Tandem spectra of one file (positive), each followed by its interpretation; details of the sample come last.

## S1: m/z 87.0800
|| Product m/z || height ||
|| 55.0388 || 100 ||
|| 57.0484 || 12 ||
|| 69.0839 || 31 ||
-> The ion is C5H11O+. A better scan would help confirm this. Much of the strong signal is not assigned to this ion. tR 13.8 min.

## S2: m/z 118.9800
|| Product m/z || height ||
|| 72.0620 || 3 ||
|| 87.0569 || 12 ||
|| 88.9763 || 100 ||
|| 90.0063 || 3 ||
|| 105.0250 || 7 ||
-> Reads as inorganic or metal-containing ion. A better scan would help confirm this. Estimated probability 0.78. tR 13.9 min.

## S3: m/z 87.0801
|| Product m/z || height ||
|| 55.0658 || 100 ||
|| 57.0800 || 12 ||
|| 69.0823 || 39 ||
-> Best ion formula, uncertain: C5H11O+. A better scan would help confirm this. Much of the strong signal is not assigned to this ion. tR 13.9 min.

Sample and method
Instrument: LTQ Orbitrap Velos (Thermo Scientific)
Run type: pooled QC
Project: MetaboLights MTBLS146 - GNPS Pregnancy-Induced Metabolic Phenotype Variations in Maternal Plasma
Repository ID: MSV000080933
